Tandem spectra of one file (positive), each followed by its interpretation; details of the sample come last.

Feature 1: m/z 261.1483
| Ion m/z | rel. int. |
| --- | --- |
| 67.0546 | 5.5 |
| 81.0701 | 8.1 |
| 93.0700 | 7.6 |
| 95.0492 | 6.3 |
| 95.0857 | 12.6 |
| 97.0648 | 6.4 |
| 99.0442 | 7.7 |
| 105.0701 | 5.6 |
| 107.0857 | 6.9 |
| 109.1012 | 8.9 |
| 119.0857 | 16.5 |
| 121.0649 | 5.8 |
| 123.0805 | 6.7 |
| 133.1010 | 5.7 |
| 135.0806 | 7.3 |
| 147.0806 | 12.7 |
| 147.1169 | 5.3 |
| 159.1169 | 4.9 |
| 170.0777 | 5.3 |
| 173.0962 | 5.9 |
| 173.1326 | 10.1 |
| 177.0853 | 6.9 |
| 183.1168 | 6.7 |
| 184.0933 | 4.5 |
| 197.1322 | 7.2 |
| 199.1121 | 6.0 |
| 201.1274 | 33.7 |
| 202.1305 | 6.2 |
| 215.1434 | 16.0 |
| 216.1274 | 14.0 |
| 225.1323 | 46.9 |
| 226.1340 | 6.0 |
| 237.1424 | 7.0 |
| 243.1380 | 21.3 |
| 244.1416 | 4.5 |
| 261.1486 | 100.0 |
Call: Ion C16H21O3+, likely [M+H]+ of C16H20O3; structure open. RT = 4.7 min.
Peak assignments: m/z 67.0546 C5H7+; m/z 81.0701 C6H9+; m/z 93.0700 C7H9+; m/z 95.0492 C6H7O+; m/z 95.0857 C7H11+; m/z 97.0648 C6H9O+; m/z 99.0442 C5H7O2+; m/z 105.0701 C8H9+; m/z 107.0857 C8H11+; m/z 109.1012 C8H13+; m/z 119.0857 C9H11+; m/z 121.0649 C8H9O+; m/z 123.0805 C8H11O+; m/z 133.1010 C10H13+; m/z 135.0806 C9H11O+; m/z 147.0806 C10H11O+; m/z 147.1169 C11H15+; m/z 159.1169 C12H15+; m/z 173.0962 C12H13O+; m/z 173.1326 C13H17+; m/z 183.1168 C14H15+; m/z 197.1322 C15H17+; m/z 199.1121 C14H15O+; m/z 201.1274 C14H17O+; m/z 215.1434 C15H19O+; m/z 243.1380 C16H19O2+; m/z 261.1486 C16H21O3+ precursor

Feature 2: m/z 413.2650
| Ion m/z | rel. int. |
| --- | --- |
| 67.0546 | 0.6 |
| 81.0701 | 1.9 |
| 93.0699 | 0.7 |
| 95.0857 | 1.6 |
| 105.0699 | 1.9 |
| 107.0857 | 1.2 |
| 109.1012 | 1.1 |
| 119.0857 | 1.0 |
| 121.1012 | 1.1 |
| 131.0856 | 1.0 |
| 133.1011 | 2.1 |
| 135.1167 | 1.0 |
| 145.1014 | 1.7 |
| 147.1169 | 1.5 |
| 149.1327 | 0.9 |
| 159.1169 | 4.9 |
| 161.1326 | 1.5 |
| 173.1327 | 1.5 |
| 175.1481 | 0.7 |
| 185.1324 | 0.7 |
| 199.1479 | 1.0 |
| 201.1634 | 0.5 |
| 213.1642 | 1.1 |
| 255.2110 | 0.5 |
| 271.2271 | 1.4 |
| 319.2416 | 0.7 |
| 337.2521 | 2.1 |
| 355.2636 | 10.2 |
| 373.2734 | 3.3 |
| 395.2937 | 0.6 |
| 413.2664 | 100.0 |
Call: Ion C24H38NaO4+, likely [M+Na]+ of C24H38O4; structure open. RT = 4.6 min.
Peak assignments: m/z 67.0546 C5H7+; m/z 81.0701 C6H9+; m/z 93.0699 C7H9+; m/z 95.0857 C7H11+; m/z 105.0699 C8H9+; m/z 107.0857 C8H11+; m/z 109.1012 C8H13+; m/z 119.0857 C9H11+; m/z 121.1012 C9H13+; m/z 131.0856 C10H11+; m/z 133.1011 C10H13+; m/z 135.1167 C10H15+; m/z 145.1014 C11H13+; m/z 147.1169 C11H15+; m/z 149.1327 C11H17+; m/z 159.1169 C12H15+; m/z 161.1326 C12H17+; m/z 173.1327 C13H17+; m/z 175.1481 C13H19+; m/z 185.1324 C14H17+; m/z 199.1479 C15H19+; m/z 201.1634 C15H21+; m/z 213.1642 C16H21+; m/z 255.2110 C19H27+; m/z 271.2271 C16H31O3+; m/z 413.2664 C24H38NaO4+ precursor
Ranked candidates for C24H38O4 [M+Na]+: 21% Apocholic acid, CC(CCC(=O)O)C1CCC2=C3CCC4CC(O)CCC4(C)C3CC(O)C21C; 19% 3a,7k-chenodeoxy-cholic-acid, CC(CCC(=O)O)C1CCC2C3C(=O)CC4CC(O)CCC4(C)C3CCC12C; 6% 6beta-Hydroxy-3-oxo-5beta-cholan-24-oic Acid, CC(CCC(=O)O)C1CCC2C3CC(O)C4CC(=O)CCC4(C)C3CCC12C; 6% 3beta-Hydroxy-11-oxo-5beta-cholan-24-oic Acid, CC(CCC(=O)O)C1CCC2C3CCC4CC(O)CCC4(C)C3C(=O)CC12C; 48% something else

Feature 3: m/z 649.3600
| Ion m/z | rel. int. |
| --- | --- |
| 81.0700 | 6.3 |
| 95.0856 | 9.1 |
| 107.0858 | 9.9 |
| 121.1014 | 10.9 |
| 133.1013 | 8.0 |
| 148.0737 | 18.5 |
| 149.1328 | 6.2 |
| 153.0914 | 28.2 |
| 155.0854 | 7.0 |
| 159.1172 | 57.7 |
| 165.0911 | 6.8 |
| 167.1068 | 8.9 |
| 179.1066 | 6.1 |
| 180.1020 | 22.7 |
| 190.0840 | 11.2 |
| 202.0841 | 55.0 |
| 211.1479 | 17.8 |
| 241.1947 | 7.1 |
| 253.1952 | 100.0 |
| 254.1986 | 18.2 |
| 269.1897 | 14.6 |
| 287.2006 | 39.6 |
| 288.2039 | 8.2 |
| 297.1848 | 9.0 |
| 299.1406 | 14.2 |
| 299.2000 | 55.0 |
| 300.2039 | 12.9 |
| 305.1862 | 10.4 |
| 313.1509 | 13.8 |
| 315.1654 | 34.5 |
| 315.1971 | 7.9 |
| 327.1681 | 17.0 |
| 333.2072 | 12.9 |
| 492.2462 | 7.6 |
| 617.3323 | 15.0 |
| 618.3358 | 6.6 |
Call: Ion formula probably C34H50N4NaO7+. RT = 4.7 min.
Peak assignments: m/z 81.0700 C6H9+; m/z 95.0856 C7H11+; m/z 107.0858 C8H11+; m/z 121.1014 C9H13+; m/z 133.1013 C10H13+; m/z 148.0737 C7H11NNaO+; m/z 149.1328 C11H17+; m/z 153.0914 C9H13O2+; m/z 155.0854 C12H11+; m/z 159.1172 C12H15+; m/z 165.0911 C10H13O2+; m/z 167.1068 C10H15O2+; m/z 179.1066 C11H15O2+; m/z 180.1020 C10H14NO2+; m/z 190.0840 C9H13NNaO2+; m/z 202.0841 C10H13NNaO2+; m/z 211.1479 C16H19+; m/z 241.1947 C18H25+; m/z 253.1952 C19H25+; m/z 287.2006 C19H27O2+; m/z 315.1971 C20H27O3+; m/z 617.3323 C33H46N4NaO6+

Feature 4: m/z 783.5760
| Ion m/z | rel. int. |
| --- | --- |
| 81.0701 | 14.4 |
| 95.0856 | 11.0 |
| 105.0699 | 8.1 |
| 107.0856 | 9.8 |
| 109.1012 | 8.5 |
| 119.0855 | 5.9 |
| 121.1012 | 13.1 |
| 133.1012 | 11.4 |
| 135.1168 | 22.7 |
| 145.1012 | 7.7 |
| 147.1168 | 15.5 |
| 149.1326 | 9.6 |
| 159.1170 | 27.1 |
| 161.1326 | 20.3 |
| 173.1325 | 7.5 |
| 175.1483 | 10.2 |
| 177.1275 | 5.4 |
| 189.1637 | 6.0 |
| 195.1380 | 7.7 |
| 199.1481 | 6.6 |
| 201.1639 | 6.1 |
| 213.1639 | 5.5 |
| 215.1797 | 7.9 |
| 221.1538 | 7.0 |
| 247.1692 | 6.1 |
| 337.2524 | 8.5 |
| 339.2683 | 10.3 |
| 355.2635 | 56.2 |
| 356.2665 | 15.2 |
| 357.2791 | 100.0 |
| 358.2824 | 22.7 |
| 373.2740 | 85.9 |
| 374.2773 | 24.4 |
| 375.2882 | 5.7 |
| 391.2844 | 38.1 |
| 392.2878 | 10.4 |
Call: Ion formula probably C48H79O8+. RT = 4.5 min.
Peak assignments: m/z 81.0701 C6H9+; m/z 95.0856 C7H11+; m/z 105.0699 C8H9+; m/z 107.0856 C8H11+; m/z 109.1012 C8H13+; m/z 119.0855 C9H11+; m/z 121.1012 C9H13+; m/z 133.1012 C10H13+; m/z 135.1168 C10H15+; m/z 145.1012 C11H13+; m/z 147.1168 C11H15+; m/z 149.1326 C11H17+; m/z 159.1170 C12H15+; m/z 161.1326 C12H17+; m/z 173.1325 C13H17+; m/z 175.1483 C13H19+; m/z 177.1275 C12H17O+; m/z 189.1637 C14H21+; m/z 195.1380 C12H19O2+; m/z 199.1481 C15H19+; m/z 201.1639 C15H21+; m/z 213.1639 C16H21+; m/z 215.1797 C16H23+; m/z 221.1538 C14H21O2+; m/z 247.1692 C16H23O2+; m/z 337.2524 C24H33O+; m/z 339.2683 C24H35O+; m/z 355.2635 C24H35O2+; m/z 357.2791 C24H37O2+; m/z 373.2740 C24H37O3+; m/z 375.2882 C24H39O3+; m/z 391.2844 C24H39O4+
Ranked candidates for C48H78O8 [M+H]+: 29% CC(CCC(=O)OC1CCC2(C)C(C1)CC(O)C1C2CC(O)C2(C)C(C(C)CCC(=O)O)CCC12)C1CCC2C3CCC4CC(O)CCC4(C)C3CC(O)C12C; 14% CC(CCC(=O)O)C1CCC2C3C(O)CC4CC(OC(=O)CCC(C)C5CCC6C7C(O)CC8CC(O)CCC8(C)C7CC(O)C56C)CCC4(C)C3CCC12C; 4% CC(CCC(=O)OC1CCC2(C)C(C1)CC(O)C1C2CC(O)C2(C)C(C(C)CCC(=O)O)CCC12)C1CCC2C3C(O)CC4CC(O)CCC4(C)C3CCC12C; 53% something else

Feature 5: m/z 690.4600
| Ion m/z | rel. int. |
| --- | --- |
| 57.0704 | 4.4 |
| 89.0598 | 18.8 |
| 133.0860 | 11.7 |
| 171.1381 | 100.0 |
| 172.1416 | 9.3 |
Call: Likely CCCCCCCC(=O)OCCOCCOCCOCCOCCOCCOCCOCCOCCOCCOCCOCCO (C32H64O14, [M+NH4]+). RT = 4.7 min.
Peak assignments: m/z 57.0704 C4H9+ from *CCCC; m/z 89.0598 C4H9O2+ from *CCOCCO; m/z 133.0860 C6H13O3+ from *CCOCCOCCO; m/z 171.1381 C10H19O2+ from *CCOC(=O)CCCCCCC
Ranked candidates for C32H64O14 [M+NH4]+: 76% CCCCCCCC(=O)OCCOCCOCCOCCOCCOCCOCCOCCOCCOCCOCCOCCO; 24% something else

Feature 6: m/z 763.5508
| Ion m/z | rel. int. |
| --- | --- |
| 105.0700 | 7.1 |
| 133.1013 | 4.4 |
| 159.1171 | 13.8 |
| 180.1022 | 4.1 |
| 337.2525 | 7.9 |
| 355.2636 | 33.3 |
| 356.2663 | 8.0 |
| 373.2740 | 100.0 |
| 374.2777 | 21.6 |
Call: Low-mass fragments fit 159.1171 C12H15+, 105.0700 C8H9+. RT = 4.6 min

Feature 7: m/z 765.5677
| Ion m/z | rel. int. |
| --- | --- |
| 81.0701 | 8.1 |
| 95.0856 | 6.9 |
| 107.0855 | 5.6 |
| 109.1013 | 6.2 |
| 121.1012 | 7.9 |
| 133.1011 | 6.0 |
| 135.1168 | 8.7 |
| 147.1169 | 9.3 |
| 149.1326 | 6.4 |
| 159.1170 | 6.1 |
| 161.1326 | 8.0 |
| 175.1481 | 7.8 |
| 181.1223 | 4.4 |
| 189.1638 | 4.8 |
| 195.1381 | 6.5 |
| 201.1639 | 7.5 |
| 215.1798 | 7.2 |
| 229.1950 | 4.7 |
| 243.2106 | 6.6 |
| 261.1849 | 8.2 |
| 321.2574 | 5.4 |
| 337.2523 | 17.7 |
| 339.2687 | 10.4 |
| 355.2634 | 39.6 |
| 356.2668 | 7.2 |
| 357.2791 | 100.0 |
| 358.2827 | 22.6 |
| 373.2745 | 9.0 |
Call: Tentatively CC(CCC(=O)OC1CCC2(C)C(C1)CC(O)C1C2CCC2(C)C(C(C)CCC(=O)O)CCC12)C1CCC2C3C(=O)CC4CC(O)CCC4(C)C3CCC12C or a related isomer (C48H76O7, [M+H]+). This scan alone may not settle the call. RT = 4.7 min.
Peak assignments: m/z 81.0701 C6H9+; m/z 95.0856 C7H11+; m/z 107.0855 C8H11+; m/z 109.1013 C8H13+; m/z 121.1012 C9H13+; m/z 133.1011 C10H13+; m/z 135.1168 C10H15+; m/z 147.1169 C11H15+; m/z 149.1326 C11H17+; m/z 159.1170 C12H15+; m/z 161.1326 C12H17+; m/z 175.1481 C13H19+; m/z 181.1223 C11H17O2+; m/z 189.1638 C14H21+; m/z 195.1381 C12H19O2+; m/z 201.1639 C15H21+; m/z 215.1798 C16H23+; m/z 229.1950 C17H25+; m/z 243.2106 C18H27+; m/z 261.1849 C17H25O2+; m/z 321.2574 C24H33+; m/z 337.2523 C24H33O+; m/z 339.2687 C24H35O+; m/z 355.2634 C24H35O2+; m/z 357.2791 C24H37O2+; m/z 373.2745 C24H37O3+
Ranked candidates: 22% CC(CCC(=O)OC1CCC2(C)C(C1)CC(O)C1C2CCC2(C)C(C(C)CCC(=O)O)CCC12)C1CCC2C3C(=O)CC4CC(O)CCC4(C)C3CCC12C as [M+H]+; 7% CC(CCC(=O)O)C1CCC2C3C(O)CC4CC(OC(=O)CCC(C)C5CCC6C7C(O)CC8CC(O)CCC8(C)C7CC(O)C56C)CCC4(C)C3CCC12C as [M+H-H2O]+; 4% CC(CCC(=O)OC1CCC2(C)C(CCC3C2CC(O)C2(C)C(C(C)CCC(=O)O)CCC32)C1)C1CCC2C3CCC4CC(O)CCC4(C)C3CC(=O)C12C as [M+H]+; 67% something else

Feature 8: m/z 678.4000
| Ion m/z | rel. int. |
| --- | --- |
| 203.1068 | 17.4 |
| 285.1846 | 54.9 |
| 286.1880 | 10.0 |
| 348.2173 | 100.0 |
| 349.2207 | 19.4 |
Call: Ion formula probably C40H56NO8+. Another ion of the same compound would help confirm this. RT = 4.6 min.
Peak assignments: m/z 203.1068 C13H15O2+; m/z 285.1846 C19H25O2+; m/z 348.2173 C20H30NO4+

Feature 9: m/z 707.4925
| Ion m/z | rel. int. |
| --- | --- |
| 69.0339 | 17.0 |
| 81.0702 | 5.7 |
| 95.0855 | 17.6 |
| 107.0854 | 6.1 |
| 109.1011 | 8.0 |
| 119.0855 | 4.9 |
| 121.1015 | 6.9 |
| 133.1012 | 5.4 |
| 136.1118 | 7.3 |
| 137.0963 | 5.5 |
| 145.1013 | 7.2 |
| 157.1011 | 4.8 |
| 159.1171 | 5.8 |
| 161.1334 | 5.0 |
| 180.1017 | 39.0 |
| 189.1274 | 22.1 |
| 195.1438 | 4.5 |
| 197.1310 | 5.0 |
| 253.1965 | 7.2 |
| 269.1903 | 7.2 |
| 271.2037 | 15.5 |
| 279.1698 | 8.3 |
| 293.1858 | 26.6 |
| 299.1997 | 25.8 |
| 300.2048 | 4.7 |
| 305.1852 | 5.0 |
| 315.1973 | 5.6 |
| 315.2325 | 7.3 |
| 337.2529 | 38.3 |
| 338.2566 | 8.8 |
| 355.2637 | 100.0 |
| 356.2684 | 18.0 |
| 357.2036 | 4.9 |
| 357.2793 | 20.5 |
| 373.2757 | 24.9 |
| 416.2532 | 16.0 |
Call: Ion formula probably C32H71N2O14+. Another ion of the same compound would help confirm this. RT = 4.7 min.
Peak assignments: m/z 69.0339 C4H5O+; m/z 81.0702 C6H9+; m/z 95.0855 C7H11+; m/z 107.0854 C8H11+; m/z 109.1011 C8H13+; m/z 119.0855 C9H11+; m/z 121.1015 C9H13+; m/z 133.1012 C10H13+; m/z 136.1118 C9H14N+; m/z 137.0963 C9H13O+; m/z 145.1013 C11H13+; m/z 157.1011 C12H13+; m/z 159.1171 C12H15+; m/z 161.1334 C12H17+; m/z 180.1017 C10H14NO2+; m/z 189.1274 C13H17O+; m/z 253.1965 C19H25+; m/z 269.1903 C19H25O+; m/z 271.2037 C14H27N2O3+; m/z 279.1698 C15H23N2O3+; m/z 293.1858 C16H25N2O3+; m/z 299.1997 C20H27O2+; m/z 305.1852 C17H25N2O3+; m/z 315.1973 C20H27O3+; m/z 315.2325 C21H31O2+; m/z 337.2529 C24H33O+; m/z 355.2637 C24H35O2+; m/z 357.2036 C17H29N2O6+; m/z 357.2793 C24H37O2+; m/z 373.2757 C24H37O3+

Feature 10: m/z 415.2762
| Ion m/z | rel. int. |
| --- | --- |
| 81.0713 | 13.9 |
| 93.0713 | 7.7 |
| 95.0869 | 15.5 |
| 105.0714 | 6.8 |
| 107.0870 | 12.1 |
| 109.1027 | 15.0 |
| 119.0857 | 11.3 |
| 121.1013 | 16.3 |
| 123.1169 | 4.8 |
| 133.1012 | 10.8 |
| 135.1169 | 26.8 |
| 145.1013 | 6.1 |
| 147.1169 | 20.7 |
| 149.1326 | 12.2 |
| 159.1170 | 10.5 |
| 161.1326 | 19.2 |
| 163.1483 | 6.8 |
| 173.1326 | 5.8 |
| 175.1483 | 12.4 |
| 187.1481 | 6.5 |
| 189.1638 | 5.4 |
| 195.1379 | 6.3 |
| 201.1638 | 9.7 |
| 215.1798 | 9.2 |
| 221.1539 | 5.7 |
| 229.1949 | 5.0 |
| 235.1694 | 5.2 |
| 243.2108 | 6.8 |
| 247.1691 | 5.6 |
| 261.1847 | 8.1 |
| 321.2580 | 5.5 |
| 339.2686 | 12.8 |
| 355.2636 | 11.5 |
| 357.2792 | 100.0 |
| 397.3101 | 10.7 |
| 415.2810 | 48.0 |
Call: Low-mass fragments fit 173.1326 C13H17+, 163.1483 C12H19+, 161.1326 C12H17+, 159.1170 C12H15+, 149.1326 C11H17+, 147.1169 C11H15+, 145.1013 C11H13+, 135.1169 C10H15+, 133.1012 C10H13+, 121.1013 C9H13+, 119.0857 C9H11+. RT = 4.7 min

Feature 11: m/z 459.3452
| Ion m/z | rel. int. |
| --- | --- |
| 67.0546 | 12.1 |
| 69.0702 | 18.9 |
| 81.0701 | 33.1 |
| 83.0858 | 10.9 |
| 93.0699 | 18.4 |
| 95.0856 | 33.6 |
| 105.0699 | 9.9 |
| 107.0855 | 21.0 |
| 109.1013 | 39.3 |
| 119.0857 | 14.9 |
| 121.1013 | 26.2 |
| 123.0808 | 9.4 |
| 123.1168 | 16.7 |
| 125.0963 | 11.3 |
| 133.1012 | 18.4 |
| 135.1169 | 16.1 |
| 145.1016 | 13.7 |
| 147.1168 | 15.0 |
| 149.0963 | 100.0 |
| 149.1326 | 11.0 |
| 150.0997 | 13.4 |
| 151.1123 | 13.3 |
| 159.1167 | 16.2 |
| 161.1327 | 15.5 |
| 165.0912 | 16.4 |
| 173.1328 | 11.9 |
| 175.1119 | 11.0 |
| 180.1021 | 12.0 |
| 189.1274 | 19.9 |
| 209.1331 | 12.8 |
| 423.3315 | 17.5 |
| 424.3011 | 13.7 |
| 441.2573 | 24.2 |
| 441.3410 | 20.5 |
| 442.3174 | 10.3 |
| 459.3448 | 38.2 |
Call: Ion formula probably C29H47O4+. RT = 4.7 min.
Peak assignments: m/z 67.0546 C5H7+; m/z 69.0702 C5H9+; m/z 81.0701 C6H9+; m/z 83.0858 C6H11+; m/z 93.0699 C7H9+; m/z 95.0856 C7H11+; m/z 105.0699 C8H9+; m/z 107.0855 C8H11+; m/z 109.1013 C8H13+; m/z 119.0857 C9H11+; m/z 121.1013 C9H13+; m/z 123.0808 C8H11O+; m/z 123.1168 C9H15+; m/z 125.0963 C8H13O+; m/z 133.1012 C10H13+; m/z 135.1169 C10H15+; m/z 145.1016 C11H13+; m/z 147.1168 C11H15+; m/z 149.0963 C10H13O+; m/z 149.1326 C11H17+; m/z 151.1123 C10H15O+; m/z 159.1167 C12H15+; m/z 161.1327 C12H17+; m/z 165.0912 C10H13O2+; m/z 173.1328 C13H17+; m/z 175.1119 C12H15O+; m/z 189.1274 C13H17O+; m/z 209.1331 C16H17+; m/z 459.3448 C29H47O4+ precursor

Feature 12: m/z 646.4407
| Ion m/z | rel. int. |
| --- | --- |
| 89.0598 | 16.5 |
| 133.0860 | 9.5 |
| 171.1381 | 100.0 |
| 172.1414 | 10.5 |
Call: Likely CCCCCCCC(=O)OCCOCCOCCOCCOCCOCCOCCOCCOCCOCCOCCO (C30H60O13, [M+NH4]+). RT = 4.7 min.
Peak assignments: m/z 89.0598 C4H9O2+ from *CCOCCO; m/z 133.0860 C6H13O3+ from *CCOCCOCCO; m/z 171.1381 C10H19O2+ from *CCOC(=O)CCCCCCC
Ranked candidates for C30H60O13 [M+NH4]+: 73% CCCCCCCC(=O)OCCOCCOCCOCCOCCOCCOCCOCCOCCOCCOCCO; 7% CCCCC(CC)C(=O)OCCOCCOCCOCCOCCOCCOCCOCCOCCOCCOCCO; 20% something else

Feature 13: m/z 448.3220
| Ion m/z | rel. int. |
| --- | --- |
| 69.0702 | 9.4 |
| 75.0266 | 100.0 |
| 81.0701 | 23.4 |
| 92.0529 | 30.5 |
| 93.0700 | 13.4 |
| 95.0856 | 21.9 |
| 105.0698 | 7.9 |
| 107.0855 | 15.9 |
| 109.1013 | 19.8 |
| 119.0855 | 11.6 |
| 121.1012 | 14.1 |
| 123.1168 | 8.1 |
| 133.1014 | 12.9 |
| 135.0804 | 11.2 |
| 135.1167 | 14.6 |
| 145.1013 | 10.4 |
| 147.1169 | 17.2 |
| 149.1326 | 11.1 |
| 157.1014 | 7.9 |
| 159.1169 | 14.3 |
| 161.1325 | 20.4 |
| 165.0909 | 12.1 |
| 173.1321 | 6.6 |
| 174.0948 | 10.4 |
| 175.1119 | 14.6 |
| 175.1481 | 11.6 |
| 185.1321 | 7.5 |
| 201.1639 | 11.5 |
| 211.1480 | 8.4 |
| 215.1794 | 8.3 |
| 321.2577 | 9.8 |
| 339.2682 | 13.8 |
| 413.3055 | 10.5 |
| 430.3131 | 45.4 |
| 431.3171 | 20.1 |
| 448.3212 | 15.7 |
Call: Neutral losses: H2O to 430.3131. Low-mass fragments fit 161.1325 C12H17+, 159.1169 C12H15+, 157.1014 C12H13+, 149.1326 C11H17+, 147.1169 C11H15+, 145.1013 C11H13+, 135.1167 C10H15+, 133.1014 C10H13+, 123.1168 C9H15+, 121.1012 C9H13+, 119.0855 C9H11+, 109.1013 C8H13+, 107.0855 C8H11+, 105.0698 C8H9+, 95.0856 C7H11+, 93.0700 C7H9+, 81.0701 C6H9+, 69.0702 C5H9+. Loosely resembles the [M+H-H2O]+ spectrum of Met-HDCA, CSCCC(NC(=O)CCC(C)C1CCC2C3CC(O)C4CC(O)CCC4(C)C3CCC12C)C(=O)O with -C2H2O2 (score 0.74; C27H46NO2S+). RT = 4.6 min

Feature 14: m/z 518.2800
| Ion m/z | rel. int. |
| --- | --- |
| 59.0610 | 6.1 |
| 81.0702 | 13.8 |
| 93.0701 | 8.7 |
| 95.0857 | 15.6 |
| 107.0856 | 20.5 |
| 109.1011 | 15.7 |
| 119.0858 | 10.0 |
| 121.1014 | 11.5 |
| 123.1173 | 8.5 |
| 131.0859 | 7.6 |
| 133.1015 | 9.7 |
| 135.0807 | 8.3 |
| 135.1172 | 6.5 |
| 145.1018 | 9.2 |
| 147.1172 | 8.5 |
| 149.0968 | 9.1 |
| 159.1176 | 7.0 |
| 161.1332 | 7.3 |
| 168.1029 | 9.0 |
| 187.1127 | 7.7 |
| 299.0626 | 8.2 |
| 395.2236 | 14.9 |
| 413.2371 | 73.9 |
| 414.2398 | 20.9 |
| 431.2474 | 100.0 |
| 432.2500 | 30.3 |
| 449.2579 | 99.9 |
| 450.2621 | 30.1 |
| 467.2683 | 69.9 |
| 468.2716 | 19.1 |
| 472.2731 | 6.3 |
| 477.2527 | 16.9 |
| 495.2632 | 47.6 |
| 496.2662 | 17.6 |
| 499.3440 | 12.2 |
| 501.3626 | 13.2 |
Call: Low-mass fragments fit 161.1332 C12H17+, 159.1176 C12H15+, 149.0968 C10H13O+, 147.1172 C11H15+, 145.1018 C11H13+, 135.1172 C10H15+, 133.1015 C10H13+, 131.0859 C10H11+, 123.1173 C9H15+, 121.1014 C9H13+, 119.0858 C9H11+, 109.1011 C8H13+, 107.0856 C8H11+, 95.0857 C7H11+, 93.0701 C7H9+, 81.0702 C6H9+, 59.0610 C2H7N2+. Ranked ion formulas (unconfirmed): C25H44NO8S+, score 0.10. RT = 4.7 min

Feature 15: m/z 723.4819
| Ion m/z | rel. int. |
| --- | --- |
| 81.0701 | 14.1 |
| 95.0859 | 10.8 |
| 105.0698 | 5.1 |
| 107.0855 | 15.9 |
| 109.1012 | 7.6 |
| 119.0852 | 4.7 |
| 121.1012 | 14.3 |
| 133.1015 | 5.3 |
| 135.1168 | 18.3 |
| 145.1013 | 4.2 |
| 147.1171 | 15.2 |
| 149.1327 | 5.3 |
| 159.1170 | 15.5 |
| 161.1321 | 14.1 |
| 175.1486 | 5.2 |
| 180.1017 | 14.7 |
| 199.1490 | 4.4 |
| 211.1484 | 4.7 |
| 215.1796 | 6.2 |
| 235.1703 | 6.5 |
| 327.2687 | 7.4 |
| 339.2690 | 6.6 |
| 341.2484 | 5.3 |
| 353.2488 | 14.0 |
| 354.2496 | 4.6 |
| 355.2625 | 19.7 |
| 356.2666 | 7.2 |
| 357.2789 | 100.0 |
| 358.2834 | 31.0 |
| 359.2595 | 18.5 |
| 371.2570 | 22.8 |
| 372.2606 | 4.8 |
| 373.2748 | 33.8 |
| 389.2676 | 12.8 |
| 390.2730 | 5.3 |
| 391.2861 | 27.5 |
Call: Low-mass fragments fit 161.1321 C12H17+, 159.1170 C12H15+, 149.1327 C11H17+, 147.1171 C11H15+, 135.1168 C10H15+, 133.1015 C10H13+, 121.1012 C9H13+, 109.1012 C8H13+, 107.0855 C8H11+, 105.0698 C8H9+, 95.0859 C7H11+, 81.0701 C6H9+. RT = 4.6 min

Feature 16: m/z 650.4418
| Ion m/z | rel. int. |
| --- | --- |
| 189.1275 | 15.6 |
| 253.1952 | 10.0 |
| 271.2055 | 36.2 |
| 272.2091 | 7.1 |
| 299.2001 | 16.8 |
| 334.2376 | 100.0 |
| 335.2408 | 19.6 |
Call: Ion formula probably C40H60NO6+. Another ion of the same compound would help confirm this. RT = 4.6 min.
Peak assignments: m/z 189.1275 C13H17O+; m/z 253.1952 C19H25+; m/z 271.2055 C19H27O+; m/z 299.2001 C20H27O2+; m/z 334.2376 C20H32NO3+

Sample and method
Species: Rattus norvegicus
Acquired on: Q Exactive
Sample: material: feces
Project: ONR RatStudy
Tags: Sleep Deprivation
